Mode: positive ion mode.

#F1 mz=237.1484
LARGE (>25%): [237.1480 [C14H21O3+ precursor]]
MEDIUM (5-25%): [125.0709	159.1168 [C12H15+]	163.0753 [C10H11O2+]	177.1273 [C12H17O+]	181.0858 [C10H13O3+]	219.1374 [C14H19O2+]]
SMALL (<5%): [93.0699 [C7H9+]	99.0440 [C5H7O2+]	107.0854 [C8H11+]	109.0647 [C7H9O+]	111.0803 [C7H11O+]	119.0854 [C9H11+]	121.0647 [C8H9O+]	131.0855 [C10H11+]	133.1012 [C10H13+]	135.0804 [C9H11O+]	135.1167 [C10H15+]	137.0597 [C8H9O2+]	139.0752 [C8H11O2+]	149.1323 [C11H17+]	151.0753 [C9H11O2+]	161.0959 [C11H13O+]	173.1325 [C13H17+]	179.1068 [C11H15O2+]	189.8807	191.1432 [C13H19O+]	201.1269 [C14H17O+]]
Annotation: Likely formula C14H20O3 ([M+H]+, ion C14H21O3+). Retention 375 s.

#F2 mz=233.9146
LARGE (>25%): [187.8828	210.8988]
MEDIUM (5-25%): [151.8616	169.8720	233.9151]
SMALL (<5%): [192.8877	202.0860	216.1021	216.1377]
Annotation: Reads as inorganic or metal-containing ion. Retention 376 s.

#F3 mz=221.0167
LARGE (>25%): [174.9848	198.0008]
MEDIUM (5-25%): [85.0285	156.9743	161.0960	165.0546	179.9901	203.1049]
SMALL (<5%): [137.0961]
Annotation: Reads as inorganic or metal-containing ion. Retention 379 s.

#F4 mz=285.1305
LARGE (>25%): [285.1306 [C12H22NaO6+ precursor]]
MEDIUM (5-25%): [213.0733 [C8H14NaO5+]	244.1324]
SMALL (<5%): [91.0543 [C7H7+]	95.0858 [C7H11+]	107.0851 [C8H11+]	109.0647 [C7H9O+]	109.1009 [C8H13+]	111.0439 [C6H7O2+]	119.0854 [C9H11+]	121.1010 [C9H13+]	123.0802 [C8H11O+]	157.1009	165.0907 [C10H13O2+]	191.1071 [C12H15O2+]	192.1102	193.0866 [C11H13O3+]	193.1226 [C12H17O2+]	209.1168 [C12H17O3+]	210.1217	220.8635	226.1230	238.9494	244.1066	250.1520	267.1138	267.1524	268.1621]
Annotation: Best ion formula, uncertain: C12H22NaO6+. Retention 379 s.

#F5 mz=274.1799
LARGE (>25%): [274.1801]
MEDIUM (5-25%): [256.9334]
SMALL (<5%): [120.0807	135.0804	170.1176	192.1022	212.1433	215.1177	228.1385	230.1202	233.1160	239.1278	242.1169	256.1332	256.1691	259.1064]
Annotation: Best ion formula, uncertain: C17H24NO2+. Retention 380 s.

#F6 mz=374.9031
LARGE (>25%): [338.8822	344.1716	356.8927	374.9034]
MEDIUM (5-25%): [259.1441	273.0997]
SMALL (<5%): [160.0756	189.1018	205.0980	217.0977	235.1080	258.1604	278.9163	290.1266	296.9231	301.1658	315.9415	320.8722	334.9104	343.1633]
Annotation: Reads as inorganic or metal-containing ion. Retention 380 s.

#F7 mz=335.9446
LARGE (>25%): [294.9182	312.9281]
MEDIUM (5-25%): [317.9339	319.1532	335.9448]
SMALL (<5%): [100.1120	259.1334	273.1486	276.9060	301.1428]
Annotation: Reads as inorganic or metal-containing ion. Retention 381 s.

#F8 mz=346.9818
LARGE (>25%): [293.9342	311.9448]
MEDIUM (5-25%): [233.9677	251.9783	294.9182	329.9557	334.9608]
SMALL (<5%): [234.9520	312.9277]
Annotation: Reads as inorganic or metal-containing ion. Retention 381 s.

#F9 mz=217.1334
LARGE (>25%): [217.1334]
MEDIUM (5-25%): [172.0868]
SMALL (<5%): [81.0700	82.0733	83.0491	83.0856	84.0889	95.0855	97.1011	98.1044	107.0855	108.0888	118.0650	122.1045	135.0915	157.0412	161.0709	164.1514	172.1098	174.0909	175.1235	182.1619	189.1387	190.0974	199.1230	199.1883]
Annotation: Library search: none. Formula: undetermined. Losses from the precursor: H2O to 199.1230, C4H8 to 161.0709. By mass alone: 172.0868 C10H10N3+, 135.0915 C8H11N2+, 118.0650 C8H8N+, 97.1011 C7H13+, 83.0856 C6H11+, 83.0491 C5H7O+, 81.0700 C6H9+. Retention 384 s.

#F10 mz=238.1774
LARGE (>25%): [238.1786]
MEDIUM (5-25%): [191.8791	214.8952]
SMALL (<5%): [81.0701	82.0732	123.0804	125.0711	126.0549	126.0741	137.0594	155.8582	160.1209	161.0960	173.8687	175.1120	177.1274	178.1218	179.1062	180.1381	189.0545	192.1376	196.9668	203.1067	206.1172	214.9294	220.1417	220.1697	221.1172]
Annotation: The ion is C12H25NNaO2+. Another ion of the same compound would help confirm this. Retention 386 s.

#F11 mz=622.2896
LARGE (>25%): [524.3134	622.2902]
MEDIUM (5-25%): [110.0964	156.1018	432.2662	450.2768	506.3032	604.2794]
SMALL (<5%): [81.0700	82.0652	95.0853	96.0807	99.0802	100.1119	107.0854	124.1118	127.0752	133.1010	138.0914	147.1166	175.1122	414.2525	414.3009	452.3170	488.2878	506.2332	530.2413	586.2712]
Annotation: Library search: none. Formula: undetermined. Losses from the precursor: H2O to 604.2794, H3PO4 to 524.3134. By mass alone: 156.1018 C8H14NO2+, 147.1166 C11H15+, 138.0914 C8H12NO+, 110.0964 C7H12N+. Retention 387 s.

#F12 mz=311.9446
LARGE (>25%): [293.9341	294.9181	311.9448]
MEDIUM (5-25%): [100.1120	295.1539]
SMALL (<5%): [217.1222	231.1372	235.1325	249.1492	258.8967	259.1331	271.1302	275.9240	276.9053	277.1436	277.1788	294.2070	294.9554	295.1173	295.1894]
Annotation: Reads as inorganic or metal-containing ion. This scan alone may not settle the call. Retention 390 s.

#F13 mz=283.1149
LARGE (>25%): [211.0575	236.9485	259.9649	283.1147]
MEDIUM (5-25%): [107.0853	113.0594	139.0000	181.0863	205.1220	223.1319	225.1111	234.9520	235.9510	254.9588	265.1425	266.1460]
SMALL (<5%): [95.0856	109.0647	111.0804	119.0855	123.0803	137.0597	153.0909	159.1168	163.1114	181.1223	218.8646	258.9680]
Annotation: Best ion formula, uncertain: C12H20NaO6+. Another ion of the same compound would help confirm this. Retention 391 s.

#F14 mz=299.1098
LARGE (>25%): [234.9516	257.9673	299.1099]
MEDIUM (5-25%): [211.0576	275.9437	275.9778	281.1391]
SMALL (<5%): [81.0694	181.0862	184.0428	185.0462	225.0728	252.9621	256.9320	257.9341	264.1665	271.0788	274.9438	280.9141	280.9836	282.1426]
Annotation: Best ion formula, uncertain: C12H20NaO7+. This spectrum alone may not be enough to confirm it. Some main peaks are unassigned, so the spectrum may be mixed. Retention 392 s.

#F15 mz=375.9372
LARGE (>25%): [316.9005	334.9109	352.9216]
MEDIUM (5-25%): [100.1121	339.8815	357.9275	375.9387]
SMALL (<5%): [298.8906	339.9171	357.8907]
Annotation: Reads as inorganic or metal-containing ion. Retention 396 s.

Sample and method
Source given for the study: environmental samples
Acquired on: Q Exactive
Material: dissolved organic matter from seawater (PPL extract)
Extract: solid phase extraction (PPL), methanol
Method: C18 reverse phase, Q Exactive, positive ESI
Project: Lab ETNP 2017 and 2018
Keywords: DOM, marine metabolomes
Repository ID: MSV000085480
